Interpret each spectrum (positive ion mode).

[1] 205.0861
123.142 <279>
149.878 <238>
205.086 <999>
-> Tentative composition C12H13O3+. This scan alone may not settle the call. Elutes at 1612 s.

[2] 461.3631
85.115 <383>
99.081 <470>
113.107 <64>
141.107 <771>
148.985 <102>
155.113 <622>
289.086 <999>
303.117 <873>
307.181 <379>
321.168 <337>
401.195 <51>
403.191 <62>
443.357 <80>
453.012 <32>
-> Ion formula C29H49O4+; adduct and structure open. This scan alone may not settle the call. Much of the strong signal is not assigned to this ion. Elutes at 1636 s.

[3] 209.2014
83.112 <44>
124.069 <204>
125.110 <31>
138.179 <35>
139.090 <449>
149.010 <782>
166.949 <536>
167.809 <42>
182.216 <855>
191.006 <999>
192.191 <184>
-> Ion formula C13H25N2+; adduct and structure open. This scan alone may not settle the call. Much of the strong signal is not assigned to this ion. Elutes at 1614 s.

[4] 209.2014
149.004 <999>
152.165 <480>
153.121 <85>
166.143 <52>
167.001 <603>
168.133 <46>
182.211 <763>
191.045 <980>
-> Ion formula C13H25N2+; adduct and structure open. This scan alone may not settle the call. Much of the strong signal is not assigned to this ion. Elutes at 1678 s.

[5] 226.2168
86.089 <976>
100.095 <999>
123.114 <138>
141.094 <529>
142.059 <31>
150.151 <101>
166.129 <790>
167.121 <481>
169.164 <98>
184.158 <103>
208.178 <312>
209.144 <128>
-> Tentative composition C14H28NO+. This scan alone may not settle the call. Much of the strong signal is not assigned to this ion. Elutes at 1634 s.

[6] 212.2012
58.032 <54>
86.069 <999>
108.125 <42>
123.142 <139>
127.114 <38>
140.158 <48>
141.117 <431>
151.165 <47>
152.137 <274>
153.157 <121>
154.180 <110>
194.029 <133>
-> Tentative composition C13H26NO+. Much of the strong signal is not assigned to this ion. Elutes at 1637 s.

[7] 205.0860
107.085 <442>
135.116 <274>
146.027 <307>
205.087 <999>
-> Tentative composition C12H13O3+. Elutes at 1666 s.

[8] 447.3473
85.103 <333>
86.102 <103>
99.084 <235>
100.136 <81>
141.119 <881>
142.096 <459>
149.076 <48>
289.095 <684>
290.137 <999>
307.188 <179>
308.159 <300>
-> Tentative composition C28H47O4+. This scan alone may not settle the call. Much of the strong signal is not assigned to this ion. Elutes at 1652 s.

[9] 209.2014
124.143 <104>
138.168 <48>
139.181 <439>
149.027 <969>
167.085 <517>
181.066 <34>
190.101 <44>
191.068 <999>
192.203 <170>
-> Ion formula C13H25N2+; adduct and structure open. This scan alone may not settle the call. Much of the strong signal is not assigned to this ion. Elutes at 1603 s.

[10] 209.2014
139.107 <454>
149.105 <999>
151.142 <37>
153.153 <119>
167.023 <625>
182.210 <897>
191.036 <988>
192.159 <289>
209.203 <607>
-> Ion formula C13H25N2+; adduct and structure open. This scan alone may not settle the call. Much of the strong signal is not assigned to this ion. Elutes at 1658 s.

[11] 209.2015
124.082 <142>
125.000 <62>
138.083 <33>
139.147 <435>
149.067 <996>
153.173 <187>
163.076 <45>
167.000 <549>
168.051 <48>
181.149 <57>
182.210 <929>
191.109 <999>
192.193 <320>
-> Ion formula C13H25N2+; adduct and structure open. This scan alone may not settle the call. Much of the strong signal is not assigned to this ion. Elutes at 1623 s.

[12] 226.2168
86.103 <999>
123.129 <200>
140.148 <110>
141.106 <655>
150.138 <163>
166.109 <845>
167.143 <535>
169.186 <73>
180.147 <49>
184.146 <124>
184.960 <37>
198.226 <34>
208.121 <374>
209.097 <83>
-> Tentative composition C14H28NO+. This scan alone may not settle the call. Much of the strong signal is not assigned to this ion. Elutes at 1607 s.

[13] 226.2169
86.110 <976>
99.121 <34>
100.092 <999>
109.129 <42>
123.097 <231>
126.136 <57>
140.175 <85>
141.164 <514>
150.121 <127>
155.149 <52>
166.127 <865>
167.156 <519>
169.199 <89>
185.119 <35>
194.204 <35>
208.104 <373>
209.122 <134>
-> Tentative composition C14H28NO+. Much of the strong signal is not assigned to this ion. Elutes at 1670 s.

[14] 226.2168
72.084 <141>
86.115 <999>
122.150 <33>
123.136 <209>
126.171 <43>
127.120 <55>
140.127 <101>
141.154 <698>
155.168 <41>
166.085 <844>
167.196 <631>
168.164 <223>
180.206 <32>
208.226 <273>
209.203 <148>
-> Tentative composition C14H28NO+. This scan alone may not settle the call. Much of the strong signal is not assigned to this ion. Elutes at 1645 s.

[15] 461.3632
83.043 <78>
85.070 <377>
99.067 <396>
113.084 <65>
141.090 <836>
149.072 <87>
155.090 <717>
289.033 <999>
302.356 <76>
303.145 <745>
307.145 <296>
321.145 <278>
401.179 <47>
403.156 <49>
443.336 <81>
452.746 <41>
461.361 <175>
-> Tentative composition C29H49O4+. This scan alone may not settle the call. Much of the strong signal is not assigned to this ion. Elutes at 1616 s.

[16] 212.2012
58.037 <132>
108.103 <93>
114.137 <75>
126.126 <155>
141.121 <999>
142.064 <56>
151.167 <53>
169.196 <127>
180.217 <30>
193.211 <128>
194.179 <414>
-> Tentative composition C13H26NO+. This scan alone may not settle the call. Elutes at 1608 s.

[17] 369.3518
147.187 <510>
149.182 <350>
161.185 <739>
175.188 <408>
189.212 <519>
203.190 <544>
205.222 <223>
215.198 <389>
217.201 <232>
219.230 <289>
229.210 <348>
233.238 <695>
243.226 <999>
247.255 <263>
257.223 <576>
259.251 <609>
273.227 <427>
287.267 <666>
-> Tentative composition C27H45+. This scan alone may not settle the call. Much of the strong signal is not assigned to this ion. Elutes at 1663 s.

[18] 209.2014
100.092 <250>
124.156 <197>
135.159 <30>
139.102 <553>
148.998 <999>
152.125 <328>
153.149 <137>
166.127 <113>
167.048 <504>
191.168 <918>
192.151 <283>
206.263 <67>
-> Ion formula C13H25N2+; adduct and structure open. This scan alone may not settle the call. Elutes at 1644 s.

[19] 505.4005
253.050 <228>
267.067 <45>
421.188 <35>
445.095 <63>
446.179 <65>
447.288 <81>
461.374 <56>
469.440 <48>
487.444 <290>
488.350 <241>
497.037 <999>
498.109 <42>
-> Tentative composition C30H53N2O4+. This scan alone may not settle the call. Much of the strong signal is not assigned to this ion. Elutes at 1632 s.

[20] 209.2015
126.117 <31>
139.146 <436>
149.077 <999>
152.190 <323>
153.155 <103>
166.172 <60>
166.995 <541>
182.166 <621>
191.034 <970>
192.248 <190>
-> Ion formula C13H25N2+; adduct and structure open. This scan alone may not settle the call. Much of the strong signal is not assigned to this ion. Elutes at 1668 s.

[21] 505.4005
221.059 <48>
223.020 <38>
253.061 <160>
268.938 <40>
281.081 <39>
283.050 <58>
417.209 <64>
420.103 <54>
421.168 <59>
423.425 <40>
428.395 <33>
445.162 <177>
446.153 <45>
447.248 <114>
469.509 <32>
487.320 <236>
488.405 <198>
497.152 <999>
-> Tentative composition C30H53N2O4+. This scan alone may not settle the call. Much of the strong signal is not assigned to this ion. Elutes at 1612 s.

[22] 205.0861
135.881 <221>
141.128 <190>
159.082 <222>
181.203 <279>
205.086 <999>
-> Tentative composition C12H13O3+. Elutes at 1644 s.

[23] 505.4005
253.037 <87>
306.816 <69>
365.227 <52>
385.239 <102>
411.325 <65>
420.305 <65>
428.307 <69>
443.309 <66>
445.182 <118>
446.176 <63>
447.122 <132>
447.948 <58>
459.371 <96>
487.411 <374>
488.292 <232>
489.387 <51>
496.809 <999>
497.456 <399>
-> Tentative composition C30H53N2O4+. This scan alone may not settle the call. Elutes at 1674 s.

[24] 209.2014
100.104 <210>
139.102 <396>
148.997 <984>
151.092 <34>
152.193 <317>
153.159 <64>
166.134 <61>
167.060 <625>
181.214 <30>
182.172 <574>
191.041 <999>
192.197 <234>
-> Ion formula C13H25N2+; adduct and structure open. This scan alone may not settle the call. Much of the strong signal is not assigned to this ion. Elutes at 1633 s.

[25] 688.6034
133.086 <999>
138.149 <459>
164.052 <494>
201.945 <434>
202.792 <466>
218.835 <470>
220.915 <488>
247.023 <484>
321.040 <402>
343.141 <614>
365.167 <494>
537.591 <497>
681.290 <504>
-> Tentative composition C47H78NO2+. This scan alone may not settle the call. Elutes at 1655 s.

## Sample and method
Sample origin: Homo sapiens
MS platform: LTQ Velos ETD
Sample: clinical group: reference population (no known metabolic disease); material: cerebrospinal fluid; method: lipidomics LC-MS/MS positive mode
Title: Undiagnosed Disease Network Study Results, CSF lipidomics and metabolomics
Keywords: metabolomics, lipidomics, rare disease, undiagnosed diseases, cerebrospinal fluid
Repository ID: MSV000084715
